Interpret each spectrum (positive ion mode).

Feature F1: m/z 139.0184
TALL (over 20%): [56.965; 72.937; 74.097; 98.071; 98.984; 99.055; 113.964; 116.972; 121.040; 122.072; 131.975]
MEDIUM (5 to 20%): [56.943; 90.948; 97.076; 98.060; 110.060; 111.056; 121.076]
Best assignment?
Reads as inorganic or metal-containing ion. This scan alone may not settle the call. Retention 290 s.

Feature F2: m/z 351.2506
TALL (over 20%): [324.254; 351.251 [precursor]]
MEDIUM (5 to 20%): [81.070 [C6H9+]; 93.070 [C7H9+]; 95.086 [C7H11+]; 107.086 [C8H11+]]
SHORT (up to 5%): [69.070 [C5H9+]; 79.054 [C6H7+]; 105.070 [C8H9+]; 109.101 [C8H13+]; 119.086 [C9H11+]; 121.102 [C9H13+]; 135.117 [C10H15+]; 179.034; 261.222 [C18H29O+ (loss of CH7NaO3)]; 306.243; 325.258; 334.239]
What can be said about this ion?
C19H36NaO4+; most likely C19H36O4 as [M+Na]+. No structure assigned. This ion alone may not settle the call. Retention 291 s.

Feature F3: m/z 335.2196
TALL (over 20%): [335.220 [precursor]]
SHORT (up to 5%): [67.055 [C5H7+]; 69.070 [C5H9+]; 81.070 [C6H9+]; 93.070 [C7H9+]; 95.086 [C7H11+]; 107.086 [C8H11+]; 109.101 [C8H13+]; 119.086 [C9H11+]; 121.102 [C9H13+]; 133.102 [C10H13+]; 135.117 [C10H15+]; 137.097 [C9H13O+ (loss of C9H19NaO3)]; 147.117 [C11H15+ (loss of C7H17NaO4)]; 161.133 [C12H17+ (loss of C6H15NaO4)]; 195.100 [C9H16NaO3+ (loss of C9H16O)]; 301.217; 317.211 [C18H30NaO3+ (loss of H2O)]]
What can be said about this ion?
Tentative composition C18H32NaO4+. Retention 295 s.

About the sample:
Sample origin: Mus musculus
Acquired on: Q-Exactive
Preparation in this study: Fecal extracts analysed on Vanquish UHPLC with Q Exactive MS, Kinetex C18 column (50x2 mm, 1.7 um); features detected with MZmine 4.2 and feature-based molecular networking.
This injection: genotype: Apoe knockout; material: feces
Dataset: ApoEKO IHC mousegut
MassIVE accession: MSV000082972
